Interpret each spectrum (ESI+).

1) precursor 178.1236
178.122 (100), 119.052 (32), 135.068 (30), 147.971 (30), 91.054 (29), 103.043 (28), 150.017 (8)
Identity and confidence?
Ion formula C11H16NO+; adduct and structure open. This scan alone may not settle the call. Retention 4.6 min.

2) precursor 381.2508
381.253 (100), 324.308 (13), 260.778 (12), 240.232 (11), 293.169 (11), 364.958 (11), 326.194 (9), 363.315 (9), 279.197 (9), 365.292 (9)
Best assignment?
Best ion formula, uncertain: C19H38KN2O3+. This ion alone may not settle the call. Retention 4.8 min.

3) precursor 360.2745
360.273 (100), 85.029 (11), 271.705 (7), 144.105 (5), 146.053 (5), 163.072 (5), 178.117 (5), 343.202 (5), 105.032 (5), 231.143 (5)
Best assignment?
Best ion formula, uncertain: C19H38NO5+. This scan alone may not settle the call. Retention 4.5 min.

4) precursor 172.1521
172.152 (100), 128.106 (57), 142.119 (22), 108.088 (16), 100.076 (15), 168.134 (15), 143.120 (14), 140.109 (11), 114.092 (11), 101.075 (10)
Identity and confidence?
No confident match or formula. Retention 4.8 min.

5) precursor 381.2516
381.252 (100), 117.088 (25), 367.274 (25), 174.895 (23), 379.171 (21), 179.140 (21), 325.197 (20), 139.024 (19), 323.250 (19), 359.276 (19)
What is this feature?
Best ion formula, uncertain: C19H38KN2O3+. This ion alone may not settle the call. Some main peaks are unassigned, so the spectrum may be mixed. Retention 4.7 min.

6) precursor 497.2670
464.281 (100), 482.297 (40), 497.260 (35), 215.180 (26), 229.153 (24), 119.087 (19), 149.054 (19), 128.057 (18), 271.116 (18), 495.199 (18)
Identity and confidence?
Best ion formula, uncertain: C25H41N2O6S+. This scan alone may not settle the call. Retention 4.5 min.
Annotated peaks: 119.087: C9H11+ | 149.054: C4H9N2O4+ | 215.180: C16H23+ | 229.153: C11H21N2O3+

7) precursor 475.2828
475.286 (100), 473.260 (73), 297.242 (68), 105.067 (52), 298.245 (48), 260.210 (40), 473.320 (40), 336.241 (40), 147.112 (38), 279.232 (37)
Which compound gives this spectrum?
Best ion formula, uncertain: C23H43N2O6S+. This scan alone may not settle the call. Retention 4.5 min.
Annotated peaks: 105.067: C3H9N2O2+ | 147.112: C6H15N2O2+ | 279.232: C18H31O2+ | 297.242: C18H33O3+ | 475.286: C23H43N2O6S+ (precursor)

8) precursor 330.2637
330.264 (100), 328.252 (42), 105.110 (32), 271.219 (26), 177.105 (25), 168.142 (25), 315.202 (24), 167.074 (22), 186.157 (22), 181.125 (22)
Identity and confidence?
Best ion formula, uncertain: C18H36NO4+. This scan alone may not settle the call. Some main peaks are unassigned, so the spectrum may be mixed. Retention 4.7 min.

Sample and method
Sample origin: Homo sapiens
MS platform: maXis
Study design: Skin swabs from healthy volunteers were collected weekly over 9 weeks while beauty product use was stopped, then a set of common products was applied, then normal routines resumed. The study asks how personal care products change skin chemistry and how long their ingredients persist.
Time: week 6
Material: skin swab, Armpit
Clinical group: healthy
Method: C18 positive ESI, maXis Q-TOF
Treatment: common beauty products applied
Study: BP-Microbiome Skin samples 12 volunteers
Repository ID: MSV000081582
